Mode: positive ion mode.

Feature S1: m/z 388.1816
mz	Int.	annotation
57.034	0.05	C3H5O+
61.029	0.12	C2H5O2+
69.034	0.05	C4H5O+
73.029	0.22	C3H5O2+
81.034	0.04
85.029	0.47	C4H5O2+
87.044	0.04
91.039	0.17	C3H7O3+
91.892	0.05
97.029	0.26	C5H5O2+
99.044	0.03
103.039	0.04	C4H7O3+
104.107	0.07
111.044	0.08	C6H7O2+
115.039	0.55	C5H7O3+
125.024	0.08	C6H5O3+
127.039	0.29	C6H7O3+
128.043	0.03
133.050	0.87	C5H9O4+
139.039	0.30	C7H7O3+
143.034	0.03
145.050	0.40	C6H9O4+
146.053	0.03
150.058	0.03
157.050	0.05	C7H9O4+
161.045	0.10	C6H9O5+
163.060	0.44	C6H11O5+
164.063	0.05
179.055	1.00	C6H11O6+
184.074	0.11	C9H12O4+•
193.071	0.60	C7H13O6+
211.081	0.31	C7H15O7+
258.110	0.06
325.113	0.04
332.231	0.03
388.183	0.10	precursor
Call: C14H30NO11+; most likely C14H26O11 as [M+NH4]+. No structure assigned. (p = 0.85). Eluted at 0.3 min.

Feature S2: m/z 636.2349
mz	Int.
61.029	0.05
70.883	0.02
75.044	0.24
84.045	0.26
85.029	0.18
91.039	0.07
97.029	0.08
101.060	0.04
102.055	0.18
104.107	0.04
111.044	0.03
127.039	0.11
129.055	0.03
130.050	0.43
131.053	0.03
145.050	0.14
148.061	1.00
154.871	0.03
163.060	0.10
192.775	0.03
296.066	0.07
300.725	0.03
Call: Fragments with one fitting formula: 163.060 C6H11O5+, 148.061 C5H10NO4+, 145.050 C6H9O4+, 130.050 C5H8NO3+, 127.039 C6H7O3+, 102.055 C4H8NO2+, 97.029 C5H5O2+, 91.039 C3H7O3+, 85.029 C4H5O2+, 84.045 C4H6NO+, 75.044 C3H7O2+. Formula: undetermined. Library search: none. Eluted at 0.3 min.

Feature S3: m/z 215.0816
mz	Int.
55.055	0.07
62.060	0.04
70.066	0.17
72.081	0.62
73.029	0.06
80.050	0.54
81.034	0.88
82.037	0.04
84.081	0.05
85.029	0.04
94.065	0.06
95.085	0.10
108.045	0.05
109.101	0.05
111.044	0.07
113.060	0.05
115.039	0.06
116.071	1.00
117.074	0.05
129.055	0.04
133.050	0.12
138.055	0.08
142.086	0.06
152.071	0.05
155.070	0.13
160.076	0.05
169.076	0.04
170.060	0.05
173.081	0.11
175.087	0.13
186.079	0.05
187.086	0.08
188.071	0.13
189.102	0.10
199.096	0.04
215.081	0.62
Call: C12H11N2O2+; most likely C12H10N2O2 as [M+H]+. No structure assigned. Eluted at 0.5 min.

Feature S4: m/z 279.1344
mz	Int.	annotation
57.070	0.02
70.065	0.18	C4H8N+
86.096	0.03
91.054	0.05	C7H7+
104.107	0.27	C5H14NO+
108.132	0.03
114.055	0.04	C5H8NO2+
116.071	1.00	C5H10NO2+
119.049	0.07	C8H7O+
136.076	0.97	C8H10NO+
137.079	0.06
149.023	0.23	C8H5O3+
218.081	0.03
221.019	0.33
279.134	0.17	precursor
Call: Likely tyrosyl-proline, NC(Cc1ccc(O)cc1)C(=O)N1CCCC1C(=O)O or a close isomer (C14H18N2O4, [M+H]+). (p = 0.76). Eluted at 0.6 min.
Candidates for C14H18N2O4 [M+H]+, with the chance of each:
tyrosyl-proline, NC(Cc1ccc(O)cc1)C(=O)N1CCCC1C(=O)O, p=0.76
something else, p=0.24

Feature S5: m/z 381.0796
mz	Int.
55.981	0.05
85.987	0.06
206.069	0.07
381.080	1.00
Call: Best ion formula, uncertain: C15H18NaO10+. This scan alone may not settle the call. Eluted at 0.6 min.

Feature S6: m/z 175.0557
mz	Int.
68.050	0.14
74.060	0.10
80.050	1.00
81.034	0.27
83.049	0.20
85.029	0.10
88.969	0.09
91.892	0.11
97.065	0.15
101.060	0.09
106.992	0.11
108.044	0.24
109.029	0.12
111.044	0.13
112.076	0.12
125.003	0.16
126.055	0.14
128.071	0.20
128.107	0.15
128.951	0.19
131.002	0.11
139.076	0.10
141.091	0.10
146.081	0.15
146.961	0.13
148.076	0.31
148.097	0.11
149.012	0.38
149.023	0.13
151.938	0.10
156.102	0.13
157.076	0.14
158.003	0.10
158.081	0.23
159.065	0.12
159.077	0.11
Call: Mass differences fit C5H8 to 106.992. Fragments with one fitting formula: 128.071 C6H10NO2+, 97.065 C6H9O+, 85.029 C4H5O2+, 83.049 C5H7O+, 81.034 C5H5O+, 80.050 C5H6N+, 74.060 C3H8NO+, 68.050 C4H6N+. Formula: undetermined. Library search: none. Eluted at 0.7 min.

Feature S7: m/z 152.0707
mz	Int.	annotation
58.066	0.13
59.073	0.19
68.050	0.08	C4H6N+ (C4H4O2 lost)
68.983	0.02
80.050	0.10	C5H6N+ (C3H4O2 lost)
81.034	0.04	C5H5O+ (C3H5NO lost)
82.014	0.07
83.049	0.04
84.012	0.03
86.993	0.04
93.070	0.03
96.081	0.03
97.065	0.03
100.024	0.14
101.025	0.03
102.022	0.05
105.003	0.06
107.060	0.27
107.086	0.04
108.044	1.00	C6H6NO+ (C2H4O lost)
110.009	0.06
110.060	0.62	C6H8NO+ (C2H2O lost)
111.010	0.02
111.055	0.02
124.076	0.03
125.071	0.69
126.055	0.39	C6H8NO2+ (C2H2 lost)
128.019	0.29
129.020	0.09
130.017	0.09
134.060	0.07	C8H8NO+ (H2O lost)
135.055	0.07
135.092	0.10
136.076	0.03
146.030	0.03
152.071	0.77	precursor
Call: C8H10NO2+; most likely C8H9NO2 as [M+H]+. No structure assigned. (p = 0.75). Eluted at 0.9 min.
Candidates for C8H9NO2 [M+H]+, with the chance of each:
Acetaminophen, CC(=O)Nc1ccc(O)cc1, p=0.28
something else, p=0.72

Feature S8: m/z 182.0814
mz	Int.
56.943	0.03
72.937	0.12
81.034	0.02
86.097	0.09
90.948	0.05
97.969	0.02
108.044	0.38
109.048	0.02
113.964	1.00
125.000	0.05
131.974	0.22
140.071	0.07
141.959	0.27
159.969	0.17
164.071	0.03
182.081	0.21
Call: C9H12NO3+; most likely C9H11NO3 as [M+H]+. No structure assigned. Some main peaks are unassigned, so the spectrum may be mixed. Eluted at 1.0 min.

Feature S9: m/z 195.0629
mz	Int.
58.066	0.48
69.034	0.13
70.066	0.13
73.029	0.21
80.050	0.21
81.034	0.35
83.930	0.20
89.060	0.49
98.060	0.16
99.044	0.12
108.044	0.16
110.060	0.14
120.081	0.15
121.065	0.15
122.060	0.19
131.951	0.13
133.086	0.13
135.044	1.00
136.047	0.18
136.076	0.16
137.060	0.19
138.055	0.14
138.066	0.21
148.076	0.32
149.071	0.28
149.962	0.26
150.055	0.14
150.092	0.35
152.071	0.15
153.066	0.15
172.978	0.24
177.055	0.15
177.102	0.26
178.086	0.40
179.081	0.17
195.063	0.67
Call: Fragments with one fitting formula: 153.066 C7H9N2O2+, 150.055 C8H8NO2+, 138.066 C6H8N3O+, 138.055 C7H8NO2+, 122.060 C7H8NO+, 99.044 C5H7O2+, 89.060 C4H9O2+, 81.034 C5H5O+, 73.029 C3H5O2+, 69.034 C4H5O+, 58.066 C3H8N+. Formula: undetermined. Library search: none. Eluted at 1.1 min.

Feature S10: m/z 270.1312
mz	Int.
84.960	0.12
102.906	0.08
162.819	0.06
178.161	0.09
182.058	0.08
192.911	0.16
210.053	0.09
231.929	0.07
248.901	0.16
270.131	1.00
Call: Best ion formula, uncertain: C11H21NNaO5+. Another ion of the same compound would help confirm this. Eluted at 1.2 min.

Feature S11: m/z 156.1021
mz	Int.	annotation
55.018	0.07	C3H3O+
55.055	0.51	C4H7+
58.066	0.10	C3H8N+ (C5H6O2 lost)
67.055	0.22	C5H7+ (C3H7NO2 lost)
69.070	0.40	C5H9+ (C3H5NO2 lost)
79.054	0.12	C6H7+ (C2H7NO2 lost)
81.070	0.08	C6H9+ (C2H5NO2 lost)
82.065	0.11	C5H8N+ (C3H6O2 lost)
83.049	0.08	C5H7O+ (C3H7NO lost)
83.086	1.00	C6H11+ (C2H3NO2 lost)
85.101	0.08	C6H13+ (C2HNO2 lost)
86.060	0.07	C4H8NO+ (C4H6O lost)
86.097	0.28	C5H12N+ (C3H2O2 lost)
93.070	0.30	C7H9+ (CH5NO2 lost)
95.049	0.12	C6H7O+ (C2H7NO lost)
95.086	0.31	C7H11+ (CH3NO2 lost)
97.008	0.22
97.065	0.32	C6H9O+ (C2H5NO lost)
106.992	0.58
109.101	0.07
110.060	0.15	C6H8NO+ (C2H6O lost)
110.097	0.31	C7H12N+ (CH2O2 lost)
111.044	0.19	C6H7O2+ (C2H7N lost)
111.081	0.99	C7H11O+ (CH3NO lost)
112.076	0.14	C6H10NO+ (C2H4O lost)
112.084	0.10
114.055	0.10	C5H8NO2+ (C3H6 lost)
121.065	0.15	C8H9O+ (H2O + NH3 lost)
125.003	0.62
128.071	0.11	C6H10NO2+ (C2H4 lost)
128.107	0.39	C7H14NO+ (CO lost)
133.950	0.07
138.055	0.12
138.091	0.25	C8H12NO+ (H2O lost)
139.075	0.55	C8H11O2+ (NH3 lost)
156.102	0.47	precursor
Call: C8H14NO2+; most likely C8H13NO2 as [M+H]+. No structure assigned. (p = 0.76). Eluted at 1.3 min.

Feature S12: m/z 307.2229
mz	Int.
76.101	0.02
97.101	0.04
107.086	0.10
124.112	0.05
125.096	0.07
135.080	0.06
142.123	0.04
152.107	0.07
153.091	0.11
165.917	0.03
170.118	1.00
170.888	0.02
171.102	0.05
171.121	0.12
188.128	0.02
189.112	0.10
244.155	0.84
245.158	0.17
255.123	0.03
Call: Fragments with one fitting formula: 125.096 C8H13O+, 107.086 C8H11+. Formula: undetermined. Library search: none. Eluted at 1.4 min.

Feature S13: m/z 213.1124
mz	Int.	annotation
55.055	0.12	C4H7+
67.045	0.08
67.055	0.12	C5H7+
76.883	0.08
78.088	0.08
80.050	0.66
81.034	0.15	C5H5O+
83.086	0.44	C6H11+
84.960	0.33
88.076	0.25
91.054	0.07	C7H7+
93.070	0.14	C7H9+
95.049	0.15	C6H7O+
95.086	0.18	C7H11+
97.065	0.08	C6H9O+
100.112	0.11
107.086	0.13	C8H11+
111.044	0.23	C6H7O2+
111.081	0.35	C7H11O+
113.060	0.12	C6H9O2+
121.101	0.12	C9H13+ (C2H4O4 lost)
135.117	0.10	C10H15+ (CH2O4 lost)
136.046	0.09
138.823	0.10
142.099	0.10
149.071	0.19
151.087	0.10
153.054	0.09	C8H9O3+ (C3H8O lost)
157.086	0.10	C8H13O3+ (C3H4O lost)
175.097	0.26	C8H15O4+ (C3H2 lost)
185.071	0.20
186.079	0.11
187.087	0.11
195.077	0.13
213.112	1.00	precursor
Call: Best ion formula, uncertain: C11H17O4+. (p = 0.55). Eluted at 2.0 min.
Candidates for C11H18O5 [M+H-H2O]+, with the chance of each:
8-(oxiran-2-ylmethoxy)-8-oxooctanoic acid, O=C(O)CCCCCCC(=O)OCC1CO1, p=0.11
something else, p=0.89

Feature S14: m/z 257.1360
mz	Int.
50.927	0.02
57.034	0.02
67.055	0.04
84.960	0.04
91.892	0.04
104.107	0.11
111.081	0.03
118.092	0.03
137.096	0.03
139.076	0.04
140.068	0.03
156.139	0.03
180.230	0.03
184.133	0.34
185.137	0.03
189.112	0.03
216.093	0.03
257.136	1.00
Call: The ion is C11H22NaO5+. Another ion of the same compound would help confirm this. Eluted at 2.0 min.

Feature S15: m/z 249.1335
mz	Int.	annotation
55.018	0.02
55.055	0.21	C4H7+
57.034	0.03
59.050	0.13	C3H7O+
67.055	0.03
69.070	0.14	C5H9+
83.086	1.00	C6H11+
84.089	0.05
84.960	0.02
87.081	0.03
93.070	0.03
95.086	0.07	C7H11+
97.071	0.02
111.044	0.02
111.081	0.48	C7H11O+
112.084	0.02
117.091	0.03
121.065	0.04
129.091	0.13	C7H13O2+
139.075	0.07	C8H11O2+
152.962	0.02
157.086	0.43	C8H13O3+ (C3H8O3 lost)
158.089	0.05
165.107	0.02
173.071	0.03
175.097	0.65	C8H15O4+ (C3H6O2 lost)
176.100	0.06
213.112	0.70	C11H17O4+ (2 H2O lost)
214.116	0.09
215.128	0.04
226.923	0.04
231.077	0.04
231.123	0.31	C11H19O5+ (H2O lost)
233.093	0.02
Call: A weak lead: MG 8:1;O2, C11H20O6, [M+H]+. (p = 0.55). Eluted at 2.0 min.

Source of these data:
Sample origin: Homo sapiens
Mass spectrometer: Q Exactive
Material: human milk
